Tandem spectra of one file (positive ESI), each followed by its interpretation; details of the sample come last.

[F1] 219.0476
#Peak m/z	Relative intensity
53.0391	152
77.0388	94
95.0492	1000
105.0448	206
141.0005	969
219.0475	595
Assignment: Likely Diphenylsulfone, O=S(=O)(c1ccccc1)c1ccccc1 (C12H10O2S, [M+H]+). Class: Benzene and substituted derivatives. Eluted at 4.8 min.
Peak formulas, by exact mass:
- 53.0391 C4H5+
- 77.0388 C6H5+ phenyl
- 95.0492 C6H7O+
- 141.0005 C6H5O2S+ loss of C6H6
- 219.0475 precursor
Ranked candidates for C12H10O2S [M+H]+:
- Diphenylsulfone, O=S(=O)(c1ccccc1)c1ccccc1, p=0.90
- other, p=0.10

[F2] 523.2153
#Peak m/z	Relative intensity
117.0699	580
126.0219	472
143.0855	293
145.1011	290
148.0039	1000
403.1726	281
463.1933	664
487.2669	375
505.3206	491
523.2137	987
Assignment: Ion formula probably C24H36NaO11+. Eluted at 4.8 min.
Peak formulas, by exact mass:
- 117.0699 C9H9+
- 143.0855 C11H11+
- 145.1011 C11H13+
- 403.1726 C20H28NaO7+
- 463.1933 C22H32NaO9+ loss of C2H4O2
- 523.2137 precursor

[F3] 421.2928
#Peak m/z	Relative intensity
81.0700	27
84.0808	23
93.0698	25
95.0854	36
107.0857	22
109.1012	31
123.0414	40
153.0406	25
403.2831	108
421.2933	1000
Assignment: Losses from the precursor: H2O to 403.2831. Fragments with one fitting formula: 109.1012 C8H13+, 107.0857 C8H11+, 95.0854 C7H11+, 93.0698 C7H9+, 84.0808 C5H10N+, 81.0700 C6H9+. Possible markers: 84.0808 (lysine or pipecolate immonium). No confident formula. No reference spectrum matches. Eluted at 4.8 min.

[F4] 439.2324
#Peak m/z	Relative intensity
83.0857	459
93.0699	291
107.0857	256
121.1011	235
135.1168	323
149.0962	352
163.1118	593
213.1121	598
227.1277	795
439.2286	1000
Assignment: Candidate ion formulas, none certain: C23H35O8+ (score 0.89, explains 93%). If C23H35O8+: main product ions: 227.1277 C12H19O4+, 213.1121 C11H17O4+, 163.1118 C11H15O+, 149.0962 C10H13O+, 135.1168 C10H15+, 121.1011 C9H13+, 107.0857 C8H11+, 93.0699 C7H9+, 83.0857 C6H11+. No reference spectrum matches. Eluted at 4.8 min.

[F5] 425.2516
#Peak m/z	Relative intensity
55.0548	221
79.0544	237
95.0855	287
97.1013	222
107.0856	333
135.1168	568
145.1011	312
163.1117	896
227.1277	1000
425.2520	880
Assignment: Ion C23H37O7+, likely [M+H]+ of C23H36O7; structure open. Eluted at 4.8 min.
Peak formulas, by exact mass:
- 55.0548 C4H7+
- 79.0544 C6H7+
- 95.0855 C7H11+
- 97.1013 C7H13+
- 107.0856 C8H11+
- 135.1168 C10H15+
- 145.1011 C11H13+
- 163.1117 C11H15O+
- 227.1277 C12H19O4+
- 425.2520 precursor

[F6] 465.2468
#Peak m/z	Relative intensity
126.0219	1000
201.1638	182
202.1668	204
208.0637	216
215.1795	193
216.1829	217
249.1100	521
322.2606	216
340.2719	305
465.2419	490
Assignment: Ion C23H38NaO8+, likely [M+Na]+ of C23H38O8; structure open. This scan alone may not settle the call. Eluted at 4.9 min.
Peak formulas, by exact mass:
- 201.1638 C15H21+
- 215.1795 C16H23+
- 249.1100 C12H18NaO4+
- 465.2419 precursor

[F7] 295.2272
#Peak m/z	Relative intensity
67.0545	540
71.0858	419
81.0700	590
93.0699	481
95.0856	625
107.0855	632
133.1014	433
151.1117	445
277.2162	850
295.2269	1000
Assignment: Ion C18H31O3+, likely [M+H]+ of C18H30O3; structure open. Class: Fatty Acyls. Eluted at 4.9 min.
Peak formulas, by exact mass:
- 67.0545 C5H7+
- 71.0858 C5H11+
- 81.0700 C6H9+
- 93.0699 C7H9+
- 95.0856 C7H11+
- 107.0855 C8H11+
- 133.1014 C10H13+
- 151.1117 C10H15O+
- 277.2162 C18H29O2+ loss of H2O
- 295.2269 precursor

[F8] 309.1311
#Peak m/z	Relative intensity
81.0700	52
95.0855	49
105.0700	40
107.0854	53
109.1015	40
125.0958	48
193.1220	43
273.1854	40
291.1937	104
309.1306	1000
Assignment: Ion formula probably C14H22NaO6+. Eluted at 4.9 min.
Peak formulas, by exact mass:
- 81.0700 C6H9+
- 95.0855 C7H11+
- 105.0700 C8H9+
- 107.0854 C8H11+
- 109.1015 C8H13+
- 125.0958 C8H13O+
- 193.1220 C12H17O2+
- 309.1306 precursor

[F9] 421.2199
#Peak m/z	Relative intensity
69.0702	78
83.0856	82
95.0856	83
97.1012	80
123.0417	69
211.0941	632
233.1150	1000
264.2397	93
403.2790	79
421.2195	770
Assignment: Ion C21H34NaO7+, likely [M+Na]+ of C21H34O7; structure open. This scan alone may not settle the call. Eluted at 4.9 min.
Peak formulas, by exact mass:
- 69.0702 C5H9+
- 83.0856 C6H11+
- 95.0856 C7H11+
- 97.1012 C7H13+
- 123.0417 C5H8NaO2+
- 211.0941 C9H16NaO4+
- 233.1150 C12H18NaO3+
- 421.2195 precursor

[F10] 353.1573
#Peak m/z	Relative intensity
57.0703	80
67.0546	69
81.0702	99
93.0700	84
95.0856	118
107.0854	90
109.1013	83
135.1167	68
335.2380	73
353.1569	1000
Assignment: Fragments with one fitting formula: 135.1167 C10H15+, 109.1013 C8H13+, 107.0854 C8H11+, 95.0856 C7H11+, 93.0700 C7H9+, 81.0702 C6H9+, 67.0546 C5H7+, 57.0703 C4H9+. No confident formula. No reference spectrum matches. Eluted at 4.9 min.

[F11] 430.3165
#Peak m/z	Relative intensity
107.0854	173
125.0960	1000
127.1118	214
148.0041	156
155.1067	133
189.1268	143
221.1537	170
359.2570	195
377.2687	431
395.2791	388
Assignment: Ion C23H44NO6+, likely [M+NH4]+ of C23H40O6; structure open. Eluted at 4.9 min.
Peak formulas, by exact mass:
- 107.0854 C8H11+
- 125.0960 C8H13O+
- 127.1118 C8H15O+
- 155.1067 C9H15O2+
- 189.1268 C13H17O+
- 221.1537 C14H21O2+
- 359.2570 C23H35O3+ loss of H9NO3
- 377.2687 C23H37O4+ loss of 2 H2O + NH3
- 395.2791 C23H39O5+ loss of H2O + NH3

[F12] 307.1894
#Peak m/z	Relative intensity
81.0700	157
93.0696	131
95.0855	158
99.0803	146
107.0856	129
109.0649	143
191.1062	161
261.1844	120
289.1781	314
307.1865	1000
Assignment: Losses from the precursor: H2O to 289.1781, CH2O2 to 261.1844. Fragments with one fitting formula: 109.0649 C7H9O+, 107.0856 C8H11+, 99.0803 C6H11O+, 95.0855 C7H11+, 93.0696 C7H9+, 81.0700 C6H9+. No confident formula. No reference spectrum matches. Eluted at 4.9 min.

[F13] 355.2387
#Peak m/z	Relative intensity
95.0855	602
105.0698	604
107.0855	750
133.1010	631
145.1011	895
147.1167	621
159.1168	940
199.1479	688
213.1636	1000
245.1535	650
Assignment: Ion formula probably C22H31N2O2+. This scan alone may not settle the call. Eluted at 4.9 min.
Peak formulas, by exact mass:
- 95.0855 C7H11+
- 105.0698 C8H9+
- 107.0855 C8H11+
- 133.1010 C10H13+
- 145.1011 C11H13+
- 147.1167 C11H15+
- 159.1168 C12H15+
- 199.1479 C15H19+
- 213.1636 C16H21+
- 245.1535 C16H21O2+

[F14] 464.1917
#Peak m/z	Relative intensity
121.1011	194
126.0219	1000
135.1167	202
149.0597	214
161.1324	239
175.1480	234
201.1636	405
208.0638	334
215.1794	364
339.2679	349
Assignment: Ion C23H30NO9+, likely [M+NH4]+ of C23H26O9; structure open. This scan alone may not settle the call. Eluted at 4.9 min.
Peak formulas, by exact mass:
- 121.1011 C9H13+
- 135.1167 C10H15+
- 149.0597 C9H9O2+
- 161.1324 C12H17+
- 175.1480 C13H19+
- 201.1636 C15H21+
- 215.1794 C16H23+

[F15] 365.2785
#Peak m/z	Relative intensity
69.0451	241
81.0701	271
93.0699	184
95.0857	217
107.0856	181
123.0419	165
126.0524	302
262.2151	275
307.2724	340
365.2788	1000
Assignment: [M+Na]+ of C19H38N2O3; probably Lauramidopropyl betaine, CCCCCCCCCCCC(=O)NCCC[N+](C)(C)CC(=O)[O-] or a near isomer. This scan alone may not settle the call. Eluted at 5.0 min.
Peak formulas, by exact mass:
- 69.0451 C3H5N2+
- 81.0701 C6H9+
- 93.0699 C7H9+
- 95.0857 C7H11+
- 107.0856 C8H11+
- 123.0419 C5H8NaO2+
- 126.0524 C4H9NNaO2+
- 307.2724 C17H36N2NaO+ loss of C2H2O2
- 365.2788 precursor
Ranked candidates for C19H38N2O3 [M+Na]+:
- Lauramidopropyl betaine, CCCCCCCCCCCC(=O)NCCC[N+](C)(C)CC(=O)[O-], p=0.77
- other, p=0.23

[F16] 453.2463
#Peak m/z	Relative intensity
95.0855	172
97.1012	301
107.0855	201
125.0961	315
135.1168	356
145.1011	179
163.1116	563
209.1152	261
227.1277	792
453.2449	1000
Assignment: Ion formula probably C22H38NaO8+. This ion alone may not settle the call. Eluted at 5.0 min.
Peak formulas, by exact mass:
- 95.0855 C7H11+
- 97.1012 C7H13+
- 107.0855 C8H11+
- 125.0961 C8H13O+
- 135.1168 C10H15+
- 145.1011 C11H13+
- 163.1116 C11H15O+
- 209.1152 C10H18NaO3+
- 227.1277 C12H19O4+
- 453.2449 precursor

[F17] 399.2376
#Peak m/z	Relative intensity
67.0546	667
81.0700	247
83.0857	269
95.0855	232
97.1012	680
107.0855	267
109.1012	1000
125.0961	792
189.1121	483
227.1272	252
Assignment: Ion C21H35O7+, likely [M+H]+ of C21H34O7; structure open. This scan alone may not settle the call. Eluted at 5.0 min.
Peak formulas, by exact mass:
- 67.0546 C5H7+
- 81.0700 C6H9+
- 83.0857 C6H11+
- 95.0855 C7H11+
- 97.1012 C7H13+
- 107.0855 C8H11+
- 109.1012 C8H13+
- 125.0961 C8H13O+
- 189.1121 C9H17O4+
- 227.1272 C12H19O4+

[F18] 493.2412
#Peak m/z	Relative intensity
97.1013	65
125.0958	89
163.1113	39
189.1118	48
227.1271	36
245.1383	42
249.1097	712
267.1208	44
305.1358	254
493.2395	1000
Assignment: Ion C24H38NaO9+, likely [M+Na]+ of C24H38O9; structure open. Eluted at 5.0 min.
Peak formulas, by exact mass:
- 97.1013 C7H13+
- 125.0958 C8H13O+
- 163.1113 C11H15O+
- 189.1118 C9H17O4+
- 227.1271 C12H19O4+
- 245.1383 C12H21O5+
- 249.1097 C12H18NaO4+
- 267.1208 C12H20NaO5+
- 305.1358 C15H22NaO5+
- 493.2395 precursor

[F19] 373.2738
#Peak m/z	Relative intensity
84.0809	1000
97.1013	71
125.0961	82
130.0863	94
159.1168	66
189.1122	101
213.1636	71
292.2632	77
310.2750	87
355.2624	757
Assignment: Losses from the precursor: H2O to 355.2624. Fragments with one fitting formula: 159.1168 C12H15+, 130.0863 C6H12NO2+, 125.0961 C8H13O+, 97.1013 C7H13+, 84.0809 C5H10N+. Possible markers: 84.0809 (lysine or pipecolate immonium). No confident formula. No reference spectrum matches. Eluted at 5.0 min.

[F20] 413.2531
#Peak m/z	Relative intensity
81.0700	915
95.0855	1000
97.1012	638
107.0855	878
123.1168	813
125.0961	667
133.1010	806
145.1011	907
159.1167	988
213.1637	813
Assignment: Ion formula probably C22H37O7+. Eluted at 5.0 min.
Peak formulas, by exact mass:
- 81.0700 C6H9+
- 95.0855 C7H11+
- 97.1012 C7H13+
- 107.0855 C8H11+
- 123.1168 C9H15+
- 125.0961 C8H13O+
- 133.1010 C10H13+
- 145.1011 C11H13+
- 159.1167 C12H15+
- 213.1637 C16H21+

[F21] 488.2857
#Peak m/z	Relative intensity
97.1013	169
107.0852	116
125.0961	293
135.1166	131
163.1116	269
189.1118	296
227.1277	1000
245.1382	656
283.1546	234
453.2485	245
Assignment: Ion formula probably C24H42NO9+. This ion alone may not settle the call. Eluted at 5.0 min.
Peak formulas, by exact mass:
- 97.1013 C7H13+
- 107.0852 C8H11+
- 125.0961 C8H13O+
- 135.1166 C10H15+
- 163.1116 C11H15O+
- 189.1118 C9H17O4+
- 227.1277 C12H19O4+
- 245.1382 C12H21O5+
- 283.1546 C15H23O5+
- 453.2485 C24H37O8+ loss of H2O + NH3

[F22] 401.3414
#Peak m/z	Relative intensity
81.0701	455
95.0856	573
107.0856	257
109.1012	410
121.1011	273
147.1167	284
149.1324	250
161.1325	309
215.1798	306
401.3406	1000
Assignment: Fragments with one fitting formula: 161.1325 C12H17+, 149.1324 C11H17+, 147.1167 C11H15+, 121.1011 C9H13+, 109.1012 C8H13+, 107.0856 C8H11+, 95.0856 C7H11+, 81.0701 C6H9+. No confident formula. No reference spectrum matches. Eluted at 5.0 min.

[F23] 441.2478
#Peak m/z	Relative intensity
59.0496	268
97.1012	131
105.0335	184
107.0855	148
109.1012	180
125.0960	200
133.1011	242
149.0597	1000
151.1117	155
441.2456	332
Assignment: Ion formula probably C23H37O8+. Possibly formed in the source. Eluted at 5.1 min.
Peak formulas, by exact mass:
- 59.0496 C3H7O+
- 97.1012 C7H13+
- 105.0335 C7H5O+
- 107.0855 C8H11+
- 109.1012 C8H13+
- 125.0960 C8H13O+
- 133.1011 C10H13+
- 149.0597 C9H9O2+
- 151.1117 C10H15O+
- 441.2456 precursor

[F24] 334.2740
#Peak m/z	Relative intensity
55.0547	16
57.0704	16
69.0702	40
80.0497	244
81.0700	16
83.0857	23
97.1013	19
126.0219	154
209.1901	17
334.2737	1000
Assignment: Ion C21H36NO2+, likely [M]+ of C21H36NO2; structure open. Eluted at 5.1 min.
Peak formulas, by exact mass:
- 55.0547 C4H7+
- 57.0704 C4H9+
- 69.0702 C5H9+
- 80.0497 C5H6N+
- 81.0700 C6H9+
- 83.0857 C6H11+
- 97.1013 C7H13+
- 209.1901 C14H25O+
- 334.2737 precursor
Ranked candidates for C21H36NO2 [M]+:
- 16-pyridin-1-ium-1-ylhexadecanoic acid, O=C(O)CCCCCCCCCCCCCCC[n+]1ccccc1, p=0.31
- other, p=0.69

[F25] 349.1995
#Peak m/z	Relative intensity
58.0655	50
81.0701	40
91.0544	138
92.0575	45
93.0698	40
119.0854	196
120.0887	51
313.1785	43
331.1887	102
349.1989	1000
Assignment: Ion formula probably C18H30NaO5+. This scan alone may not settle the call. Eluted at 5.1 min.
Peak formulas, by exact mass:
- 81.0701 C6H9+
- 91.0544 C7H7+
- 93.0698 C7H9+
- 119.0854 C9H11+
- 331.1887 C18H28NaO4+ loss of H2O
- 349.1989 precursor

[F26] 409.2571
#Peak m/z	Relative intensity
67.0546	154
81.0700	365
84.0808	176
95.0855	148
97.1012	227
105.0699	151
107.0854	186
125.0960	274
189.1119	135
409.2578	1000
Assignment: Fragments with one fitting formula: 125.0960 C8H13O+, 107.0854 C8H11+, 105.0699 C8H9+, 97.1012 C7H13+, 95.0855 C7H11+, 84.0808 C5H10N+, 81.0700 C6H9+, 67.0546 C5H7+. Possible markers: 84.0808 (lysine or pipecolate immonium). No confident formula. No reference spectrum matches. Eluted at 5.1 min.

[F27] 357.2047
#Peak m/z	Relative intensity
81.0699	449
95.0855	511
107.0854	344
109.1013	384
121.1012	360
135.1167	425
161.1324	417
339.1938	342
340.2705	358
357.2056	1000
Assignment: Ion C20H30NaO4+, likely [M+Na]+ of C20H30O4; structure open. Eluted at 5.1 min.
Peak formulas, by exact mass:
- 81.0699 C6H9+
- 95.0855 C7H11+
- 107.0854 C8H11+
- 109.1013 C8H13+
- 121.1012 C9H13+
- 135.1167 C10H15+
- 161.1324 C12H17+
- 339.1938 C20H28NaO3+ loss of H2O
- 357.2056 precursor

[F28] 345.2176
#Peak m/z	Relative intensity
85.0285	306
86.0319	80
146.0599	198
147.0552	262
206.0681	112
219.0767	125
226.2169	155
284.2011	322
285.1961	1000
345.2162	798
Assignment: Ion C20H29N2O3+, likely [M+H]+ of C20H28N2O3; structure open. This scan alone may not settle the call. Eluted at 5.1 min.
Peak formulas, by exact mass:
- 85.0285 C4H5O2+
- 146.0599 C9H8NO+
- 147.0552 C8H7N2O+
- 206.0681 C10H10N2O3+•
- 219.0767 C11H11N2O3+
- 284.2011 C19H26NO+ loss of CH3NO2
- 285.1961 C18H25N2O+ loss of C2H4O2
- 345.2162 precursor

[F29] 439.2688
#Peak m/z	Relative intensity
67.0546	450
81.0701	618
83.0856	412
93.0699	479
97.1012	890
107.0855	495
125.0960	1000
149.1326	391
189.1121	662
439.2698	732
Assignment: Ion formula probably C24H39O7+. Eluted at 5.1 min.
Peak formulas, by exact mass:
- 67.0546 C5H7+
- 81.0701 C6H9+
- 83.0856 C6H11+
- 93.0699 C7H9+
- 97.1012 C7H13+
- 107.0855 C8H11+
- 125.0960 C8H13O+
- 149.1326 C11H17+
- 189.1121 C9H17O4+
- 439.2698 precursor

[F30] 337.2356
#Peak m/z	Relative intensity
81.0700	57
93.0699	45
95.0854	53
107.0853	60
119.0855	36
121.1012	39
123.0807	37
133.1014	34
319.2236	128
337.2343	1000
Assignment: Fragments with one fitting formula: 133.1014 C10H13+, 123.0807 C8H11O+, 121.1012 C9H13+, 119.0855 C9H11+, 107.0853 C8H11+, 95.0854 C7H11+, 93.0699 C7H9+, 81.0700 C6H9+. No confident formula. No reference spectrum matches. Eluted at 5.1 min.

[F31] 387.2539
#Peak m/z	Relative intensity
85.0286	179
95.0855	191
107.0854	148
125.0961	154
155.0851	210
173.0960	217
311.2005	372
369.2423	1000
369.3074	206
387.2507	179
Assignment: Ion formula probably C24H35O4+. Eluted at 5.2 min.
Peak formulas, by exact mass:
- 85.0286 C4H5O2+
- 95.0855 C7H11+
- 107.0854 C8H11+
- 125.0961 C8H13O+
- 155.0851 C12H11+
- 173.0960 C12H13O+
- 311.2005 C21H27O2+ loss of C3H8O2
- 369.2423 C24H33O3+ loss of H2O
- 387.2507 precursor
Ranked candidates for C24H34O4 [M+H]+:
- Bufalin, CC12CCC(O)CC1CCC1C2CCC2(C)C(c3ccc(=O)oc3)CCC12O, p=0.11
- 3,12-Dioxo-5beta-chol-14-en-24-oic Acid, CC(CCC(=O)O)C1CC=C2C3CCC4CC(=O)CCC4(C)C3CC(=O)C21C, p=0.03
- other, p=0.86

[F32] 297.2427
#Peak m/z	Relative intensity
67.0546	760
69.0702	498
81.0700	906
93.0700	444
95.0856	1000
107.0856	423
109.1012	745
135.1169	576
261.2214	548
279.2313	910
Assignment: A weak lead: FA 18:1;O2, C18H34O4, [M+H-H2O]+. Eluted at 5.2 min.
Peak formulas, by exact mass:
- 67.0546 C5H7+
- 69.0702 C5H9+
- 81.0700 C6H9+
- 93.0700 C7H9+
- 95.0856 C7H11+
- 107.0856 C8H11+
- 109.1012 C8H13+
- 135.1169 C10H15+
- 261.2214 C18H29O+ loss of 2 H2O
- 279.2313 C18H31O2+ loss of H2O

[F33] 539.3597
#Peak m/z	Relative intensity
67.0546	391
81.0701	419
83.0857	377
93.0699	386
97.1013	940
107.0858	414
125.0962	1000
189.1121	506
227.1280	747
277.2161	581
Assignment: Ion formula probably C30H51O8+. Eluted at 5.2 min.
Peak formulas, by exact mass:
- 67.0546 C5H7+
- 81.0701 C6H9+
- 83.0857 C6H11+
- 93.0699 C7H9+
- 97.1013 C7H13+
- 107.0858 C8H11+
- 125.0962 C8H13O+
- 189.1121 C9H17O4+
- 227.1280 C12H19O4+
- 277.2161 C18H29O2+

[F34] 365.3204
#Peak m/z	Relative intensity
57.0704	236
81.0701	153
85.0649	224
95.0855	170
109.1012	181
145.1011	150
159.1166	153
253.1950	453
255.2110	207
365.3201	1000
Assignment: Ion formula probably C27H41+. Eluted at 5.2 min.
Peak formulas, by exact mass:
- 57.0704 C4H9+
- 81.0701 C6H9+
- 95.0855 C7H11+
- 109.1012 C8H13+
- 145.1011 C11H13+
- 159.1166 C12H15+
- 253.1950 C19H25+
- 255.2110 C19H27+
- 365.3201 precursor

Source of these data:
Source given for the study: environmental samples
MS platform: Q Exactive
Method: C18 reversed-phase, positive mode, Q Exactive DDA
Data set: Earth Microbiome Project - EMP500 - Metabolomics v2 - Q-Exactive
